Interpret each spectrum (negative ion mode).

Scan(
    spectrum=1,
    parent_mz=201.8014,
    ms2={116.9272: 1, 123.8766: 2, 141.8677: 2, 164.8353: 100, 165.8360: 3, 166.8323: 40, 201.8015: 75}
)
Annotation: Reads as inorganic or metal-containing ion. Estimated probability 0.80. Retention time: 6.1 min. Collision energy 40.

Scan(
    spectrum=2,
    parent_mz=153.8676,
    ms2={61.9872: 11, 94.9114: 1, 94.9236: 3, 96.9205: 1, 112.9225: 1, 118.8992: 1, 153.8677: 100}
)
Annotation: Reads as inorganic or metal-containing ion. A better scan would help confirm this. Estimated probability 0.78. Retention time: 6.1 min. Collision energy 40.

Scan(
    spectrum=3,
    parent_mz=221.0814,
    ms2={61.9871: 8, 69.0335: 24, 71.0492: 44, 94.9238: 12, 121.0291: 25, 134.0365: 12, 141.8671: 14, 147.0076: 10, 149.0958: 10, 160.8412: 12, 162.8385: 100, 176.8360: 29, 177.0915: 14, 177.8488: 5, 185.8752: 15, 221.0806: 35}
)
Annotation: Ion formula C12H13O4-; adduct and structure open. Some main peaks are unassigned, so the spectrum may be mixed. Retention time: 6.1 min. Collision energy 40.

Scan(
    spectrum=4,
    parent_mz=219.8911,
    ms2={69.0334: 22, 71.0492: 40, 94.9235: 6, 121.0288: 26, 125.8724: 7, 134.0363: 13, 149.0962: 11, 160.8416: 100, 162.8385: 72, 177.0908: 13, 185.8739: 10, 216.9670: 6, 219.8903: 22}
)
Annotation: Reads as inorganic or metal-containing ion. Estimated probability 0.80. Retention time: 6.1 min. Collision energy 40.

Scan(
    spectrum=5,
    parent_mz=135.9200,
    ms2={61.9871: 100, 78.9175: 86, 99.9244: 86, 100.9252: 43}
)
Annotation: Reads as inorganic or metal-containing ion. Estimated probability 0.80. The spectrum may be mixed. Retention time: 6.1 min. Collision energy 40.

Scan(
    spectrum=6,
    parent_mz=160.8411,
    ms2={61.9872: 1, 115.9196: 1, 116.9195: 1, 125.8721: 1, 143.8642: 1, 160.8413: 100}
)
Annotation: Reads as inorganic or metal-containing ion. Estimated probability 0.80. Retention time: 6.1 min. Collision energy 40.

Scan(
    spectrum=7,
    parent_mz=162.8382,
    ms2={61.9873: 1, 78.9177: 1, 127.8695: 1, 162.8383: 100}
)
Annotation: Reads as inorganic or metal-containing ion. Estimated probability 0.80. Retention time: 6.1 min. Collision energy 40.

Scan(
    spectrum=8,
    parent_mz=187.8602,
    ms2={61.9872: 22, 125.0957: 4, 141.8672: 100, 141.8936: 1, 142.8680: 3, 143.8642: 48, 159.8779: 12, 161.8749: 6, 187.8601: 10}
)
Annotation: Reads as inorganic or metal-containing ion. Estimated probability 0.80. Retention time: 6.1 min. Collision energy 40.

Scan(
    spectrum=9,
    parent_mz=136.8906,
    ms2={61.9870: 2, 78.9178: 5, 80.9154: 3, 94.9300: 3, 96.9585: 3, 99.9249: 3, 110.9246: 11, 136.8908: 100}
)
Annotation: Reads as inorganic or metal-containing ion. Estimated probability 0.80. Retention time: 6.1 min. Collision energy 40.

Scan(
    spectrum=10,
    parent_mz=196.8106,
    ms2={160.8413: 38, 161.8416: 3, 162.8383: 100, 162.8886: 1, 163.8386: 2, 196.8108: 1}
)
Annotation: Reads as inorganic or metal-containing ion. Estimated probability 0.80. Retention time: 6.1 min. Collision energy 40.

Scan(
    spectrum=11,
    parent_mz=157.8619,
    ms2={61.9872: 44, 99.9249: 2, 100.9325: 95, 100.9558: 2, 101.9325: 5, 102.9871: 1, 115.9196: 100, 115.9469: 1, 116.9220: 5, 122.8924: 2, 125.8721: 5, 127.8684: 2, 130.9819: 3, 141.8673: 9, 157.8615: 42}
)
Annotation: Reads as inorganic or metal-containing ion. Estimated probability 0.80. The spectrum may be mixed. Retention time: 6.1 min. Collision energy 40.

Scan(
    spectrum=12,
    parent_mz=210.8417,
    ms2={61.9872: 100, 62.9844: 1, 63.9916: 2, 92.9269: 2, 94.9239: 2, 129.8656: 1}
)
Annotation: Reads as inorganic or metal-containing ion. A better scan would help confirm this. Estimated probability 0.78. The spectrum may be mixed. Retention time: 6.1 min. Collision energy 40.

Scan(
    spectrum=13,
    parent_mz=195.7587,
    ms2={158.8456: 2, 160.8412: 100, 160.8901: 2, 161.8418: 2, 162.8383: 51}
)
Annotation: Reads as inorganic or metal-containing ion. Estimated probability 0.80. The spectrum may be mixed. Retention time: 6.1 min. Collision energy 40.

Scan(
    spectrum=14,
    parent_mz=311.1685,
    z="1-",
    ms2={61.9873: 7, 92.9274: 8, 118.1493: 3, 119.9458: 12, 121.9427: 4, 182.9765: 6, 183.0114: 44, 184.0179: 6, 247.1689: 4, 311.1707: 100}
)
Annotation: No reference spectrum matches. Formula candidates: C17H27O3S- 0.09. Retention time: 6.1 min. Collision energy 40.

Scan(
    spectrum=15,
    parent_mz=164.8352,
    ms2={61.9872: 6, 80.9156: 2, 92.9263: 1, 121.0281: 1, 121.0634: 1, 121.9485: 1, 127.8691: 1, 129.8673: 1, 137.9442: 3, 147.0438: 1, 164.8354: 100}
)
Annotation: Reads as inorganic or metal-containing ion. Estimated probability 0.80. Retention time: 6.1 min. Collision energy 40.

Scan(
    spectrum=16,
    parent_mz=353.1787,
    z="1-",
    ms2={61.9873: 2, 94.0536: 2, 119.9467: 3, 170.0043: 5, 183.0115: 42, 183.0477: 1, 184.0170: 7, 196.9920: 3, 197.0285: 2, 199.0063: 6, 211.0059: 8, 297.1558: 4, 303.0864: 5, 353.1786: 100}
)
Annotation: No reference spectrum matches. Formula candidates: C19H29O4S- 0.29. Retention time: 6.2 min. Collision energy 40.

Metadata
Species: Homo sapiens
Acquired on: Thermo Q Exactive HF-X Orbitrap
Preparation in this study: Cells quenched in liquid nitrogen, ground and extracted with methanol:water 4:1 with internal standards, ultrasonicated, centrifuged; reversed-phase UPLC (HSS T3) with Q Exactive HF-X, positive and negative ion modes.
Material: gastric cancer cells
Method: negative ion mode
Strain: SNU-668 Erastin-resistant
Genotype: ESRP1 knockdown (shRNA)
Run details: sample source: siESRP1_1
Dataset: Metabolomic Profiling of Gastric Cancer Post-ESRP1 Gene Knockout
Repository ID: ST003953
